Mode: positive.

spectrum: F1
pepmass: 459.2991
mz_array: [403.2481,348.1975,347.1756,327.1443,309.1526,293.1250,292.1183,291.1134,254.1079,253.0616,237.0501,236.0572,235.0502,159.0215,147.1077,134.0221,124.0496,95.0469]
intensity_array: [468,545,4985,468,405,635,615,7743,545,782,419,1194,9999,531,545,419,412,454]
annotation: [null,null,"C20H28O3P+",null,null,null,null,"C16H20O3P+",null,null,null,null,null,"C6H8O3P+",null,null,null,null]
Call: Ion formula probably C28H44O3P+. This ion alone may not settle the call. Retention 9.7 min.

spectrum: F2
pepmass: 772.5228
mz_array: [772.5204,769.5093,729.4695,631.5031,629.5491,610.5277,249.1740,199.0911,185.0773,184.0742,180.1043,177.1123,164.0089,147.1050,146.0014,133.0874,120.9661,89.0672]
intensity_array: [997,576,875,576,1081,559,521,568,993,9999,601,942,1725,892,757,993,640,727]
annotation: ["C45H75NO7P+ (precursor)",null,null,null,"C41H73O4+",null,null,null,null,"C5H15NO4P+",null,null,null,null,"C4H5NO3P+",null,null,null]
Call: Ion formula probably C45H75NO7P+. Likely class: Glycerophospholipids. Retention 9.8 min.

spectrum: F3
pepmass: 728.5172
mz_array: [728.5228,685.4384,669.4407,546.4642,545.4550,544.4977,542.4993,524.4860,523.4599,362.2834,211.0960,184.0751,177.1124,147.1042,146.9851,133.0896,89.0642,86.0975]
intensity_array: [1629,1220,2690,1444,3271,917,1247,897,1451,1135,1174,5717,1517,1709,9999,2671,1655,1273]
annotation: ["C40H75NO8P+ (precursor)",null,null,null,"C35H61O4+",null,null,"C36H62NO+",null,null,"C11H15O4+","C12H10NO+",null,"C10H13N+•","C4H4O4P+","C9H11N+•",null,"C5H12N+"]
Call: Tentatively the lipid PC 32:3 (C40H74NO8P, [M+H]+). Retention 9.9 min.

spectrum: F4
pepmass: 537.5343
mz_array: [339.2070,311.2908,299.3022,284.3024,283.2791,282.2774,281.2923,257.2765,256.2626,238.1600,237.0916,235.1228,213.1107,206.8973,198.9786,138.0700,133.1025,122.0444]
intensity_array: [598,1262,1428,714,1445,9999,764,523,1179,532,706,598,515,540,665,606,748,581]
annotation: [null,null,null,null,null,"C18H36NO+",null,null,"C16H34NO+",null,null,null,null,null,null,null,"C10H13+",null]
Call: Tentatively N-[2-(hexadecanoylamino)ethyl]hexadecanamide, CCCCCCCCCCCCCCCC(=O)NCCNC(=O)CCCCCCCCCCCCCCC or a related isomer (C34H68N2O2, [M+H]+). Likely class: Fatty Acyls. Retention 9.9 min.
Structure candidates for C34H68N2O2 [M+H]+, most likely first: N-[2-(hexadecanoylamino)ethyl]hexadecanamide, CCCCCCCCCCCCCCCC(=O)NCCNC(=O)CCCCCCCCCCCCCCC 0.66 | other 0.34

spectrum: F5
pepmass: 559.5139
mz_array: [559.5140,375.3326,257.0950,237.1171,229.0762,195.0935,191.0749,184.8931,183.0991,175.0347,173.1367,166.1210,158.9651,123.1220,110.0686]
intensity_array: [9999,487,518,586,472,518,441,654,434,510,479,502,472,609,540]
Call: Ion formula probably C34H68N2NaO2+. This ion alone may not settle the call. Retention 9.9 min.

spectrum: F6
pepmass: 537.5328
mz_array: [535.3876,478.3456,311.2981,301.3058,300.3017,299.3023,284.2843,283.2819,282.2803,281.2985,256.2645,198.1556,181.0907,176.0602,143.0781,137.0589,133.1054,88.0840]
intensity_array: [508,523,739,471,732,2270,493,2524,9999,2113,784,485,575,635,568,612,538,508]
annotation: [null,null,null,null,null,null,null,null,"C18H36NO+",null,"C16H34NO+",null,null,null,null,"C8H9O2+",null,null]
Call: Tentatively N-[2-(hexadecanoylamino)ethyl]hexadecanamide, CCCCCCCCCCCCCCCC(=O)NCCNC(=O)CCCCCCCCCCCCCCC or a related isomer (C34H68N2O2, [M+H]+). Likely class: Fatty Acyls. Retention 9.9 min.
Structure candidates for C34H68N2O2 [M+H]+, most likely first: N-[2-(hexadecanoylamino)ethyl]hexadecanamide, CCCCCCCCCCCCCCCC(=O)NCCNC(=O)CCCCCCCCCCCCCCC 0.68 | other 0.32

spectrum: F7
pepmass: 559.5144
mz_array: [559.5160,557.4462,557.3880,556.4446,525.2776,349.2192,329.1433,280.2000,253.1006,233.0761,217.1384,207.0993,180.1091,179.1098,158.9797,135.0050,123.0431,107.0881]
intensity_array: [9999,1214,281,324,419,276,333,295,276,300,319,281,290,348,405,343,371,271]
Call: Ion formula C34H68N2NaO2+; adduct and structure open. This ion alone may not settle the call. Retention 10.0 min.

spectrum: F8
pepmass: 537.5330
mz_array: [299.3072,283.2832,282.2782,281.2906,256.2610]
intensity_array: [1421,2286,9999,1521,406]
annotation: ["C18H39N2O+",null,"C18H36NO+",null,null]
Call: Tentatively N-[2-(hexadecanoylamino)ethyl]hexadecanamide, CCCCCCCCCCCCCCCC(=O)NCCNC(=O)CCCCCCCCCCCCCCC or a related isomer (C34H68N2O2, [M+H]+). This scan alone may not settle the call. Retention 10.1 min.
Structure candidates for C34H68N2O2 [M+H]+, most likely first: N-[2-(hexadecanoylamino)ethyl]hexadecanamide, CCCCCCCCCCCCCCCC(=O)NCCNC(=O)CCCCCCCCCCCCCCC 0.70 | other 0.30

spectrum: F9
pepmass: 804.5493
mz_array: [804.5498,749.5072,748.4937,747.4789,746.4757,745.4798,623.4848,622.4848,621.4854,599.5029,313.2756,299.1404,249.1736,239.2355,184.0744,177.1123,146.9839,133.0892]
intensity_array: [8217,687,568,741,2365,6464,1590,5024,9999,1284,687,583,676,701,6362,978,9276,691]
annotation: ["C44H80NNaO8P+ (precursor)",null,"C40H72NNaO8P+",null,"C40H70NNaO8P+","C41H71NaO8P+",null,null,null,null,"C19H37O3+",null,null,"C16H31O+",null,null,"C4H4O4P+",null]
Call: Likely formula C44H80NO8P ([M+Na]+, ion C44H80NNaO8P+). Likely class: Glycerophospholipids. Retention 10.1 min.

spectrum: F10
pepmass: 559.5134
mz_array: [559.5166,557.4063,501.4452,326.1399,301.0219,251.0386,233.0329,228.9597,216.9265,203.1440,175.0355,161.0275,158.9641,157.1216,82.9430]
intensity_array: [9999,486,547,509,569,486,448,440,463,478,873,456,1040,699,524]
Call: Ion formula C34H68N2NaO2+; adduct and structure open. This ion alone may not settle the call. Retention 10.6 min.

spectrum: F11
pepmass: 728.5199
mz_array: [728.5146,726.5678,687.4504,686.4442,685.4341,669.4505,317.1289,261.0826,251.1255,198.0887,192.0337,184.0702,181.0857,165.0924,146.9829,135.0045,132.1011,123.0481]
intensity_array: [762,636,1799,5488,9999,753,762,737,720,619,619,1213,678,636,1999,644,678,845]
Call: Ion formula probably C40H75NO8P+. Much of the strong signal is not assigned to this ion. Retention 11.9 min.

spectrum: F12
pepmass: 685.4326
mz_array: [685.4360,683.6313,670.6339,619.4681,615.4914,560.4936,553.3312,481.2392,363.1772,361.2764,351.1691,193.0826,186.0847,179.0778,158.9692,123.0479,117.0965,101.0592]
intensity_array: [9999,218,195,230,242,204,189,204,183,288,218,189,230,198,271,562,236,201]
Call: Ion formula probably C42H63NaO4P+. This ion alone may not settle the call. Retention 11.9 min.

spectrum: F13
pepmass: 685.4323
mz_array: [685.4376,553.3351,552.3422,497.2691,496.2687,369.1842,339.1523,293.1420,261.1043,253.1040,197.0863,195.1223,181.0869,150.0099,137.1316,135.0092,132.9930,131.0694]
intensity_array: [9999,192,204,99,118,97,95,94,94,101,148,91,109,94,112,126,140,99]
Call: Ion formula probably C42H63NaO4P+. This ion alone may not settle the call. Retention 12.0 min.

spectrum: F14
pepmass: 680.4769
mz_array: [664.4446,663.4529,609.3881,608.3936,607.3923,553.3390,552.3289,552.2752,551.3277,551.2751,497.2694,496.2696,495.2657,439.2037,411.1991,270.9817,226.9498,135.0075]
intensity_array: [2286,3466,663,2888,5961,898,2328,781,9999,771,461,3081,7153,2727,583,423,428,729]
annotation: [null,"C42H64O4P+",null,null,"C38H56O4P+",null,null,null,"C34H48O4P+",null,null,null,"C30H40O4P+","C26H32O4P+",null,null,null,null]
Call: [M+NH4]+ of C42H63O4P, probably Tris(2,4-di-tert-butylphenyl)phosphate, CC(C)(C)c1ccc(OP(=O)(Oc2ccc(C(C)(C)C)cc2C(C)(C)C)Oc2ccc(C(C)(C)C)cc2C(C)(C)C)c(C(C)(C)C)c1. Likely class: Organic phosphoric acids and derivatives. Retention 12.0 min.
Structure candidates for C42H63O4P [M+NH4]+, most likely first: Tris(2,4-di-tert-butylphenyl)phosphate, CC(C)(C)c1ccc(OP(=O)(Oc2ccc(C(C)(C)C)cc2C(C)(C)C)Oc2ccc(C(C)(C)C)cc2C(C)(C)C)c(C(C)(C)C)c1 0.77 | other 0.23

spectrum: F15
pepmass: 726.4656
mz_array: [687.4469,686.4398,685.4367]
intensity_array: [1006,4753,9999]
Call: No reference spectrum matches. Ranked ion formulas (unconfirmed): C39H69NO9P+, score 0.11. Retention 12.0 min.

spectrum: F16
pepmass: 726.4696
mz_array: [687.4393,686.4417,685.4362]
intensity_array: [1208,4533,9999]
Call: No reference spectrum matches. Ranked ion formulas (unconfirmed): C46H64NO6+, score 0.10. Retention 12.1 min.

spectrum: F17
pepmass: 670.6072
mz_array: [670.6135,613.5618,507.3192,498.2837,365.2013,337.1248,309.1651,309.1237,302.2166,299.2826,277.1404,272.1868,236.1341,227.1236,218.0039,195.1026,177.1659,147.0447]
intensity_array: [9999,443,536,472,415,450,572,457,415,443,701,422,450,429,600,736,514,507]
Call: Ion formula probably C42H81NNaO3+. This ion alone may not settle the call. Retention 12.8 min.

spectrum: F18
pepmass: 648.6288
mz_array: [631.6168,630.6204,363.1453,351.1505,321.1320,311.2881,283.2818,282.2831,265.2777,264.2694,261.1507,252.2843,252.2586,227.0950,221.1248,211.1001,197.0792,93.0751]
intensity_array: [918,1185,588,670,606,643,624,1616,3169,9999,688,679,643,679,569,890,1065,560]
annotation: [null,"C42H80NO2+",null,null,null,null,null,null,null,"C18H34N+",null,null,null,null,null,null,null,null]
Call: Tentatively the lipid Cer 42:2;O2 (C42H81NO3, [M+H]+). Retention 12.8 min.

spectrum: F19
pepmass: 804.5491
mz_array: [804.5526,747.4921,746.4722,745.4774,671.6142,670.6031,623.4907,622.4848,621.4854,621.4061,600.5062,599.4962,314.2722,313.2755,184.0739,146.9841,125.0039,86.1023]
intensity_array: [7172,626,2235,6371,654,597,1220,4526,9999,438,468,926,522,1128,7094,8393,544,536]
annotation: ["C44H80NNaO8P+ (precursor)","C41H73NaO8P+","C40H70NNaO8P+","C41H71NaO8P+",null,null,null,null,null,null,"C33H72NNaO4P+",null,null,"C19H37O3+",null,"C4H4O4P+",null,null]
Call: Likely formula C44H80NO8P ([M+Na]+, ion C44H80NNaO8P+). Likely class: Glycerophospholipids. Retention 13.1 min.

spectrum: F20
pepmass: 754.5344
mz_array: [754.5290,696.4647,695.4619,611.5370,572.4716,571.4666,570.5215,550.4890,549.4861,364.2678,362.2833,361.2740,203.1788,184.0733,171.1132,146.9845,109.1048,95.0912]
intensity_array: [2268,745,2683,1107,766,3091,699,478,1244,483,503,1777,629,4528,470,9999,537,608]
annotation: [null,null,"C39H68O8P+",null,null,null,null,null,"C35H65O4+",null,null,"C23H37O3+","C15H23+","C5H15NO4P+",null,"C4H4O4P+",null,null]
Call: Tentatively the lipid PC 34:4 (C42H77NO8P, [M]+). Retention 13.1 min.

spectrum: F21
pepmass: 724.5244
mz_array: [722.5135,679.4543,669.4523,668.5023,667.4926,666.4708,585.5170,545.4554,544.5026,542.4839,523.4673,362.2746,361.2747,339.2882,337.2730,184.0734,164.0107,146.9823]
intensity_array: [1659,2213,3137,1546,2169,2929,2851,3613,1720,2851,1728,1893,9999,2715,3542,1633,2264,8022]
annotation: [null,null,null,null,null,null,null,null,null,null,null,null,null,null,null,null,null,"C2H5NaO4P+"]
Call: Ion formula probably C39H76NNaO7P+. Retention 13.2 min.

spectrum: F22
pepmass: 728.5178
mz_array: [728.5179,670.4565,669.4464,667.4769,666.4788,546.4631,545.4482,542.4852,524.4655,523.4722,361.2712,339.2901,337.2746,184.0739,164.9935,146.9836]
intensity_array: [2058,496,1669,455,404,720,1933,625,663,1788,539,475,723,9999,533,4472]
annotation: ["C38H76NNaO8P+ (precursor)",null,"C35H67NaO8P+",null,null,null,null,null,null,null,"C21H38NaO3+",null,"C21H37O3+",null,"C2H7NaO5P+","C4H4O4P+"]
Call: Ion formula probably C38H76NNaO8P+. Likely class: Glycerophospholipids. Retention 13.2 min.

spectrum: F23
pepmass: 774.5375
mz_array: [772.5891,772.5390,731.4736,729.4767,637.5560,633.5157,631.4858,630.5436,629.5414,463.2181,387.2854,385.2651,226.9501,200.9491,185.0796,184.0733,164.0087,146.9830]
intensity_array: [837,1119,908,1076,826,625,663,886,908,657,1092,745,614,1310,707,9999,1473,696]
annotation: [null,null,null,null,"C43H73O3+",null,"C39H68O4P+",null,null,null,null,null,null,null,null,"C5H15NO4P+",null,null]
Call: Ion formula probably C45H77NO7P+. Likely class: Glycerophospholipids. Retention 13.2 min.

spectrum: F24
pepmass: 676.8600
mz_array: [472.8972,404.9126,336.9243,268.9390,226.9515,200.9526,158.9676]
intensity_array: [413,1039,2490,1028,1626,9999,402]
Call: Likely inorganic or metal-containing ion. Retention 13.2 min.

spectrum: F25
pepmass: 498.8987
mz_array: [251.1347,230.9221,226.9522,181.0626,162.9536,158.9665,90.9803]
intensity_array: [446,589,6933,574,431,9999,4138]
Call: Likely salt cluster ion: C7H3O10F6Na6+. Retention 13.3 min.

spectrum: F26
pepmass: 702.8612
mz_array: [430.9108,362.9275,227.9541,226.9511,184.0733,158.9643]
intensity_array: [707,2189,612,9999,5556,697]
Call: Likely salt cluster ion: C10H6O16F6Na9+. This scan alone may not settle the call. Retention 13.3 min.

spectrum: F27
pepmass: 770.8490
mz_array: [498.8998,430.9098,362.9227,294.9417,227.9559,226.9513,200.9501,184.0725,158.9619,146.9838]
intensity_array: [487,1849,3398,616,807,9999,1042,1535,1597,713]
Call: Likely salt cluster ion: C11H7O18F6Na10+. This scan alone may not settle the call. Retention 13.3 min.

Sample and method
Species: Mus musculus
MS platform: maXis 4G
Preparation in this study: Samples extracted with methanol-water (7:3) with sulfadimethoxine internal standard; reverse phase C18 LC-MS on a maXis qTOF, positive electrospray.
Run details: extract: methanol-water (7:3); treatment: glycocholic acid gavage; material: feces
Data set: Bile acids gavage experiment
